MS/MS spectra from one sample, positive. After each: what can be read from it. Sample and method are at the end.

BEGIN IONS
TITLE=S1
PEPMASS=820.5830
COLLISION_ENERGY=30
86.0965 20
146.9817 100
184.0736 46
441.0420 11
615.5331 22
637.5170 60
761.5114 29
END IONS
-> Tentative composition C47H83NO8P+. Likely class: Glycerophospholipids. This scan alone may not settle the call. Estimated probability 0.89. Eluted at 12.4 min.
Fragment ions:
  761.5114 C44H74O8P+ loss of C3H9N
  615.5331 C40H71O4+
  184.0736 C5H15NO4P+
  86.0965 C5H12N+

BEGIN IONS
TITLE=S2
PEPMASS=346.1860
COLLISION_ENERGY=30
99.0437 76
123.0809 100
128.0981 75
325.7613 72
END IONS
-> Tentative composition C16H28NO7+. Estimated probability 0.64. The spectrum may be mixed. Eluted at 12.4 min.
Fragment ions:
  123.0809 C8H11O+
  99.0437 C5H7O2+

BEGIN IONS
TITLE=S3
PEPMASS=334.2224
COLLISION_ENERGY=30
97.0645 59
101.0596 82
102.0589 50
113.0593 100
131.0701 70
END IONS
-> Composition C16H32NO6+; not identified further. This scan alone may not settle the call. Estimated probability 0.93. The spectrum may be mixed. Eluted at 12.4 min.
Fragment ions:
  131.0701 C6H11O3+
  113.0593 C6H9O2+
  101.0596 C5H9O2+
  97.0645 C6H9O+

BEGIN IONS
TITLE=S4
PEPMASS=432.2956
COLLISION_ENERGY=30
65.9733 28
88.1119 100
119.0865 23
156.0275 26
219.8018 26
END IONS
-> Tentative composition C22H42NO7+. This scan alone may not settle the call. The spectrum may be mixed. Eluted at 12.4 min.

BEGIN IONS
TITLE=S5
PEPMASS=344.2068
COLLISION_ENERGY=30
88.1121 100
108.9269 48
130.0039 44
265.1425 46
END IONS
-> Tentative composition C17H30NO6+. This ion alone may not settle the call. Estimated probability 0.82. The spectrum may be mixed. Eluted at 12.4 min.
Fragment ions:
  265.1425 C15H21O4+ loss of C2H9NO2
  88.1121 C5H14N+

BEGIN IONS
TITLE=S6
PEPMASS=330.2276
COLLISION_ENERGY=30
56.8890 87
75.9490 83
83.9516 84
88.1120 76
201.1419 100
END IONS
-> Tentative composition C17H32NO5+. This scan alone may not settle the call. Much of the strong signal is not assigned to this ion. The spectrum may be mixed. Eluted at 12.5 min.

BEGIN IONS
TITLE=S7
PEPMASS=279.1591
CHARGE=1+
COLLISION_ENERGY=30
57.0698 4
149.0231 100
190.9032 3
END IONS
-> Likely formula C16H22O4 ([M+H]+, ion C16H23O4+). Likely class: Benzene and substituted derivatives. Estimated probability 0.81. Eluted at 12.5 min.
Fragment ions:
  149.0231 C8H5O3+ loss of C8H18O
  57.0698 C4H9+
Candidates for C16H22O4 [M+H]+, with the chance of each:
  Dibutyl phthalate, CCCCOC(=O)c1ccccc1C(=O)OCCCC, p=0.32
  Diisobutyl phthalate, CC(C)COC(=O)c1ccccc1C(=O)OCC(C)C, p=0.16
  Octyl hydrogen phthalate, CCCCCCCCOC(=O)c1ccccc1C(=O)O, p=0.04
  something else, p=0.48

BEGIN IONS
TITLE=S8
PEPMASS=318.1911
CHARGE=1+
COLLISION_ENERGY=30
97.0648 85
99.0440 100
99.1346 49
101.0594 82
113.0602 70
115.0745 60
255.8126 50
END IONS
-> Tentative composition C15H28NO6+. Estimated probability 0.87. Eluted at 12.5 min.
Fragment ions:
  115.0745 C6H11O2+
  113.0602 C6H9O2+
  101.0594 C5H9O2+
  99.0440 C5H7O2+
  97.0648 C6H9O+

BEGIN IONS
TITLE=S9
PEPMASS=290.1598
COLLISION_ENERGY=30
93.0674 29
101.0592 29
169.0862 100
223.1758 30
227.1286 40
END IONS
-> Composition C13H24NO6+; not identified further. This scan alone may not settle the call. Estimated probability 0.93. Eluted at 12.5 min.
Fragment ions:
  169.0862 C9H13O3+ loss of C4H11NO3
  101.0592 C5H9O2+ loss of C8H15NO4

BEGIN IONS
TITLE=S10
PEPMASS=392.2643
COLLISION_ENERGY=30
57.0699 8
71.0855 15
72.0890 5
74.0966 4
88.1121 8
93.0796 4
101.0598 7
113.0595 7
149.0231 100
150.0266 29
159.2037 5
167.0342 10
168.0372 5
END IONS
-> Low-mass fragments fit 113.0595 C6H9O2+, 101.0598 C5H9O2+, 88.1121 C5H14N+, 71.0855 C5H11+, 57.0699 C4H9+. The spectrum may be mixed. Eluted at 12.5 min.

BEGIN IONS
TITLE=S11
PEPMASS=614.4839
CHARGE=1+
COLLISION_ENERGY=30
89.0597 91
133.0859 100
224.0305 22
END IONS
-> Likely formula C31H64O10 ([M+NH4]+, ion C31H68NO10+). Estimated probability 0.72. Eluted at 12.5 min.
Fragment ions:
  133.0859 C6H13O3+
  89.0597 C4H9O2+
Candidates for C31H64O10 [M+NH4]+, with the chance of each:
  CCCCCCCCCCCCCOCCOCCOCCOCCOCCOCCOCCOCCOCCO, p=0.18
  something else, p=0.82

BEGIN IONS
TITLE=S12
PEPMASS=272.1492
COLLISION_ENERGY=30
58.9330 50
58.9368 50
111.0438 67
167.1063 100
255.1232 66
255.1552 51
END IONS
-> Tentative composition C13H22NO5+. Estimated probability 0.71. Eluted at 12.5 min.
Fragment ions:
  255.1232 C13H19O5+ loss of NH3
  167.1063 C10H15O2+ loss of C3H7NO3
  111.0438 C6H7O2+ loss of C7H15NO3

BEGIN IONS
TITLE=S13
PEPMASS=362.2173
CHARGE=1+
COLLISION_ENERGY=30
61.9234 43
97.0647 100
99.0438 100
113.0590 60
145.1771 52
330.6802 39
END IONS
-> Tentative composition C17H32NO7+. Estimated probability 0.52. Eluted at 12.5 min.
Fragment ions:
  113.0590 C6H9O2+
  99.0438 C5H7O2+
  97.0647 C6H9O+
Candidates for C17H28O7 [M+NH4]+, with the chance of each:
  [6-oxo-6-(2-prop-2-enoyloxyethoxy)hexyl] 6-hydroxyhexanoate, C=CC(=O)OCCOC(=O)CCCCCOC(=O)CCCCCO, p=0.22
  something else, p=0.78

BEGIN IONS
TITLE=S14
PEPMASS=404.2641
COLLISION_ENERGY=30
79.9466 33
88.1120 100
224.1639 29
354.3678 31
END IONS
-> Tentative composition C20H38NO7+. This ion alone may not settle the call. Estimated probability 0.69. Eluted at 12.5 min.
Fragment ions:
  224.1639 C13H22NO2+ loss of C7H16O5
  88.1120 C5H14N+

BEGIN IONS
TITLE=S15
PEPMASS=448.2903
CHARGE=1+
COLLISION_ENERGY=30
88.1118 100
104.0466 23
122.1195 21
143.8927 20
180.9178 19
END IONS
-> Tentative formulas, best first: C22H42NO8+ (52% of fragment height). Low-mass fragments fit 88.1118 C5H14N+. Eluted at 12.5 min.

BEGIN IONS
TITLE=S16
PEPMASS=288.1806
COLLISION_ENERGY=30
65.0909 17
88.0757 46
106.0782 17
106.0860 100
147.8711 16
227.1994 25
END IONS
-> Composition C14H26NO5+; not identified further. This scan alone may not settle the call. Estimated probability 0.96. The spectrum may be mixed. Eluted at 12.5 min.
Fragment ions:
  106.0860 C4H12NO2+ loss of C10H14O3
  106.0782 C8H10+•
  88.0757 C4H10NO+

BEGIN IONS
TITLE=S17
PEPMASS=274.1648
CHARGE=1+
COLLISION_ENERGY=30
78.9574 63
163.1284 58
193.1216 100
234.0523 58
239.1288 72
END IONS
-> Tentative composition C13H24NO5+. This scan alone may not settle the call. Eluted at 12.5 min.

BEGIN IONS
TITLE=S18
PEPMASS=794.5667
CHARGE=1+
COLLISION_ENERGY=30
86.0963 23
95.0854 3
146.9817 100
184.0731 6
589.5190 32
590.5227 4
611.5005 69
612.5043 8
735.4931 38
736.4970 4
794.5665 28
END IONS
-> Tentative composition C43H82NNaO8P+. Likely class: Glycerophospholipids. Estimated probability 0.67. Eluted at 12.5 min.
Fragment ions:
  794.5665 C43H82NNaO8P+ precursor
  735.4931 C40H73NaO8P+ loss of C3H9N
  589.5190 C38H69O4+
  146.9817 C2H5NaO4P+
  86.0963 C5H12N+

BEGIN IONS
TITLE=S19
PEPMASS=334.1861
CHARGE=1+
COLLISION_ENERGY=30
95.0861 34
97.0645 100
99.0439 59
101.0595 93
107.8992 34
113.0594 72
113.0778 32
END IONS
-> Tentative composition C15H28NO7+. Estimated probability 0.65. Eluted at 12.5 min.
Fragment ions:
  113.0594 C6H9O2+
  101.0595 C5H9O2+
  99.0439 C5H7O2+
  97.0645 C6H9O+
  95.0861 C7H11+

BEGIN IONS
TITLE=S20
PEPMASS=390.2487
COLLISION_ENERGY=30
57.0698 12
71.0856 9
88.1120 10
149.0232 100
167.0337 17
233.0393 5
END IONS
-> Tentative composition C19H36NO7+. This ion alone may not settle the call. Estimated probability 0.78. Eluted at 12.5 min.
Fragment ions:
  167.0337 C8H7O4+
  149.0232 C8H5O3+
  88.1120 C5H14N+
  71.0856 C5H11+
  57.0698 C4H9+

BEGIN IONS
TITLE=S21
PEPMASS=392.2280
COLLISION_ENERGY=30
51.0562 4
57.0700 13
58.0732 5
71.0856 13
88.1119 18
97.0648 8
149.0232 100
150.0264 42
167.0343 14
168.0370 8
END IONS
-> Tentative composition C18H34NO8+. The call may need more than this one scan. Estimated probability 0.73. The spectrum may be mixed. Eluted at 12.5 min.
Fragment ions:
  167.0343 C8H7O4+
  149.0232 C8H5O3+
  97.0648 C6H9O+
  71.0856 C5H11+
  57.0700 C4H9+

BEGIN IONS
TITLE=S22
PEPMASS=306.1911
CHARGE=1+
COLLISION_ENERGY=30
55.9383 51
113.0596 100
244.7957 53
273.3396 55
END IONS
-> Composition C14H28NO6+; not identified further. This ion alone may not settle the call. Much of the strong signal is not assigned to this ion. Eluted at 12.5 min.

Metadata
Organism or sample type: Caenorhabditis elegans
Instrument: Thermo Orbitrap ID-X Tribrid
Run details: genotype: osm-8(dr170) mutant; method: positive mode lipidomics, C18; medium: NGM plates with OP50, 51 mM NaCl; time: day 1 adult; material: whole worms (day 1 adults); chromatography: Reversed phase; Thermo Accucore Vanquish C18+ UHPLC (100 x 2.1mm, 1.5um)
Project: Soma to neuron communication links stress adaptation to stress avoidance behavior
